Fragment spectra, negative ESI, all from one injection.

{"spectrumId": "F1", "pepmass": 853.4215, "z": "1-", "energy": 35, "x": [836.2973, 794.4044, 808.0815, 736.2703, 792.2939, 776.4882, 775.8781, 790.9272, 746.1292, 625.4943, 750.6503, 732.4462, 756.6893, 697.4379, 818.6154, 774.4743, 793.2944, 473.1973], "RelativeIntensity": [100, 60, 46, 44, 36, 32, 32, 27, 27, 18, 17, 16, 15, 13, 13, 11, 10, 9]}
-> Ion formula probably C43H65O17-. Some main peaks are unassigned, so the spectrum may be mixed. Retention time: 79.6 min.

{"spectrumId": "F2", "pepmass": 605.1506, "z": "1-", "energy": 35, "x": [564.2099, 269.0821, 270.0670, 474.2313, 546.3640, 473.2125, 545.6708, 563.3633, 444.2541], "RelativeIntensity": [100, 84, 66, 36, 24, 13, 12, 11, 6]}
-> Ion formula probably C28H29O15-. A better scan would help confirm this. Some main peaks are unassigned, so the spectrum may be mixed. Retention time: 80.3 min.

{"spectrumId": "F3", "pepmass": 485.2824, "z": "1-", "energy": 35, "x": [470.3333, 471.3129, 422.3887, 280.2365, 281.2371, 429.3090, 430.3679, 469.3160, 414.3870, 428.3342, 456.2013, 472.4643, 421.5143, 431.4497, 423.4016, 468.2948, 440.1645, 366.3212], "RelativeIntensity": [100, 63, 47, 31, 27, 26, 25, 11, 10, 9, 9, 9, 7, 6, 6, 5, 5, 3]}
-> Ion formula probably C29H42O4P-. A better scan would help confirm this. Some main peaks are unassigned, so the spectrum may be mixed. Retention time: 79.9 min.

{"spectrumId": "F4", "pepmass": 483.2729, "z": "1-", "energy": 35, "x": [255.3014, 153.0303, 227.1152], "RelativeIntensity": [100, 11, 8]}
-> Ion formula probably C22H44O9P-. A better scan would help confirm this. Some main peaks are unassigned, so the spectrum may be mixed. Retention time: 79.6 min.

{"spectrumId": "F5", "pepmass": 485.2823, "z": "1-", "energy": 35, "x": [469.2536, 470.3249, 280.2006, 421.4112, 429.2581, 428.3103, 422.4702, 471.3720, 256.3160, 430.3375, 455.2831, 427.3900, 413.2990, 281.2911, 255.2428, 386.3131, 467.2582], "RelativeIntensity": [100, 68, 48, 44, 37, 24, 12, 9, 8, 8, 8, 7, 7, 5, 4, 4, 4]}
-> Ion formula probably C29H42O4P-. Some main peaks are unassigned, so the spectrum may be mixed. Retention time: 80.2 min.

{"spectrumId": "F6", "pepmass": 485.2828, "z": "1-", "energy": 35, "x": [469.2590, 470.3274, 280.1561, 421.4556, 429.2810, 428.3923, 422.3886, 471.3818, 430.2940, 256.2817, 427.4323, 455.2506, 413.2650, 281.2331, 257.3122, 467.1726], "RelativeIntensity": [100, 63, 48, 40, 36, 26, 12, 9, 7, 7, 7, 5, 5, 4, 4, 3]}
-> Ion formula probably C29H42O4P-. Some main peaks are unassigned, so the spectrum may be mixed. Retention time: 79.7 min.

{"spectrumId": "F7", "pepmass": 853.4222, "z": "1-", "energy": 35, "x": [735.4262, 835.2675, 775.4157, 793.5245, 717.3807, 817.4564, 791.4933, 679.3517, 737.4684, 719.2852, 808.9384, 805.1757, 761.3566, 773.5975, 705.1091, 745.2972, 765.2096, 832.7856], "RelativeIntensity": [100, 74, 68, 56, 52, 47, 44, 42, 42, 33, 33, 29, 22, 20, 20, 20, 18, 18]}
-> Ion formula probably C43H65O17-. Some main peaks are unassigned, so the spectrum may be mixed. Retention time: 79.5 min.

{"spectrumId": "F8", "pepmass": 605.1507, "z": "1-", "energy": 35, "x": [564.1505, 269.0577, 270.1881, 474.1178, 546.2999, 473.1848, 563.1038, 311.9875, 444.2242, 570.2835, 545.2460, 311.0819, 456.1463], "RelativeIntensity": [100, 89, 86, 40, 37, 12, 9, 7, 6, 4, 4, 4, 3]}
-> Ion formula probably C28H29O15-. A better scan would help confirm this. Some main peaks are unassigned, so the spectrum may be mixed. Retention time: 80.8 min.

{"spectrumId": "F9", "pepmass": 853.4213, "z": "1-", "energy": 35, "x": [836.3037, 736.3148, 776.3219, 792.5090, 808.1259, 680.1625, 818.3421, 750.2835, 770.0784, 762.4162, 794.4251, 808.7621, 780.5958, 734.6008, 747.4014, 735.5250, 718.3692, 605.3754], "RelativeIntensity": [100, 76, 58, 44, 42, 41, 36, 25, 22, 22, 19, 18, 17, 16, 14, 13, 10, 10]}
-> Ion formula probably C43H65O17-. Some main peaks are unassigned, so the spectrum may be mixed. Retention time: 79.6 min.

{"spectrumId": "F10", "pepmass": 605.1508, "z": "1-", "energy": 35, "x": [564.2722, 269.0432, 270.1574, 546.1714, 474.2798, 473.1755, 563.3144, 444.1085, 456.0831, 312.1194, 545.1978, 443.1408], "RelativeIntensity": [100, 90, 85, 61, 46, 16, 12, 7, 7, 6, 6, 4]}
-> Ion formula probably C28H29O15-. A better scan would help confirm this. Some main peaks are unassigned, so the spectrum may be mixed. Retention time: 80.3 min.

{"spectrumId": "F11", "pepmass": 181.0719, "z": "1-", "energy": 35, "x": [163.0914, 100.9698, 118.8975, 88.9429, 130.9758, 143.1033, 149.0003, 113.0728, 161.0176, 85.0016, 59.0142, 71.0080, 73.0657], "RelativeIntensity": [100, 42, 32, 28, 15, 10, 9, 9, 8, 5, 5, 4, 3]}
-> Ion formula probably C6H13O6-. Some main peaks are unassigned, so the spectrum may be mixed. The spectrum may be mixed. Retention time: 80.3 min.

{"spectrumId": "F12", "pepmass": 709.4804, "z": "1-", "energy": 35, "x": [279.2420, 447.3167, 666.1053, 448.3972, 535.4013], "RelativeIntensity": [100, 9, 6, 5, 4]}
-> Ion formula probably C40H70O8P-. A better scan would help confirm this. Some main peaks are unassigned, so the spectrum may be mixed. Retention time: 79.9 min.

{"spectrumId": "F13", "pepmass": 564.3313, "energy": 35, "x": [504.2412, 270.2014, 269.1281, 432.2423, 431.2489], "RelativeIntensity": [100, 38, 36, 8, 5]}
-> Ion formula probably C27H51NO9P-. A better scan would help confirm this. Some main peaks are unassigned, so the spectrum may be mixed. Retention time: 80.4 min.

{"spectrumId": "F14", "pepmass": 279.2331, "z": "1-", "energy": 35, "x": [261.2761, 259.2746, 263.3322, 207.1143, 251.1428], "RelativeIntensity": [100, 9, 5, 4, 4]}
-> Ion formula probably C18H31O2-. Possibly formed in the source. Some main peaks are unassigned, so the spectrum may be mixed. Retention time: 79.5 min.

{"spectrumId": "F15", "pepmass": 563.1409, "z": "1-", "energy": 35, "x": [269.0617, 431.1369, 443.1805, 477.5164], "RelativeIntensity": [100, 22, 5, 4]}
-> Candidate ion formulas, none certain: C18H33N2O14P2- (68% of fragment height). Retention time: 79.8 min.

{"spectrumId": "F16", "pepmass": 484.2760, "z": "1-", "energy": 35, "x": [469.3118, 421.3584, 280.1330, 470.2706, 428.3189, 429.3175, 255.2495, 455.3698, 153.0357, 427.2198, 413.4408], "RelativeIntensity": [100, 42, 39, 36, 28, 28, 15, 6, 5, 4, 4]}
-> Ion formula probably C22H44O9P-. What was isolated is the M+1 isotope of that ion. Retention time: 79.9 min.

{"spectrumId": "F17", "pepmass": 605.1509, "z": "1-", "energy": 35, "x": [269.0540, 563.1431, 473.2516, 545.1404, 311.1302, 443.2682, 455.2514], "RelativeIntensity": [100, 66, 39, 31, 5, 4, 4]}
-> The ion is C28H29O15-. A better scan would help confirm this. Retention time: 79.9 min.

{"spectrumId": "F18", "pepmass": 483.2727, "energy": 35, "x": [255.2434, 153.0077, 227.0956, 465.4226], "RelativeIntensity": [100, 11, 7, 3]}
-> Ion formula probably C22H44O9P-. A better scan would help confirm this. Some main peaks are unassigned, so the spectrum may be mixed. Retention time: 80.8 min.

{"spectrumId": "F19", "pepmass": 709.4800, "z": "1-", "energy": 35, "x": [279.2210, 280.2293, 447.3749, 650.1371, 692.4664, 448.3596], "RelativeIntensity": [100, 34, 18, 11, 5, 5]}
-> Candidate ion formulas, none certain: C42H65N2O7- (67% of fragment height). Retention time: 80.5 min.

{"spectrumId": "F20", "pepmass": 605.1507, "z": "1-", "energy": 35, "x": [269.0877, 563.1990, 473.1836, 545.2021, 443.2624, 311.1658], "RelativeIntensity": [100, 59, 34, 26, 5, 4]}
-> Ion formula probably C28H29O15-. A better scan would help confirm this. Estimated probability 0.85. Retention time: 80.5 min.
Peak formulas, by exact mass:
- 269.0877 C9H17O9-
- 311.1658 C20H23O3-
- 473.1836 C25H29O9-

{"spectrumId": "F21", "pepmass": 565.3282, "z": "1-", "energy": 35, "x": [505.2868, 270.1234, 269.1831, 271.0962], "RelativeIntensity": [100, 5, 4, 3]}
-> Candidate ion formulas, none certain: C25H51N4O6P2- (89% of fragment height). Retention time: 80.1 min.

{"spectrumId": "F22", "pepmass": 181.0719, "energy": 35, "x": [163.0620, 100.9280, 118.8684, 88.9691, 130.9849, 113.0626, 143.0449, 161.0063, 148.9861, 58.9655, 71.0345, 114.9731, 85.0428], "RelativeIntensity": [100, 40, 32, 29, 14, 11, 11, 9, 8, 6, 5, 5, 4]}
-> Ion C6H13O6-, likely [M-H]- of C6H14O6; structure open. Some main peaks are unassigned, so the spectrum may be mixed. The spectrum may be mixed. Retention time: 79.8 min.

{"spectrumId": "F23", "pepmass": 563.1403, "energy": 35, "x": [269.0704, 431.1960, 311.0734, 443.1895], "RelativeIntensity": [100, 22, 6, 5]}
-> The ion is C26H27O14-. A better scan would help confirm this. Some main peaks are unassigned, so the spectrum may be mixed. Retention time: 80.4 min.

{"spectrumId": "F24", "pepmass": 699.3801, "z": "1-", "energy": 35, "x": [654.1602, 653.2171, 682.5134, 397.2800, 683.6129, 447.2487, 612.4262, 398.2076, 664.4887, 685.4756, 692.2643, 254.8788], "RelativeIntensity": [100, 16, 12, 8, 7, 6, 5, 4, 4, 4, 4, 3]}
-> Ion formula probably C32H59O16-. Some main peaks are unassigned, so the spectrum may be mixed. Retention time: 79.8 min.

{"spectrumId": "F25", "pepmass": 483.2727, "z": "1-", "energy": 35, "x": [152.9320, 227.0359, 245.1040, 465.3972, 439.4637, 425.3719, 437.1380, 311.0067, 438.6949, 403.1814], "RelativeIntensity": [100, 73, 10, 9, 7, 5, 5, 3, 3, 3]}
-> Ion formula probably C22H44O9P-. Some main peaks are unassigned, so the spectrum may be mixed. Retention time: 80.2 min.

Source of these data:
Listed for the study as a whole: Petroselinum crispum, blank sample
MS platform: LTQ-FT (Thermo Fisher Scientific)
This injection: treatment: greenhouse grown, 15N labeled; organism: Petroselinum crispum; tissue: shoot; cultivar: Paramount
Title: LC-MS analysis of parsley
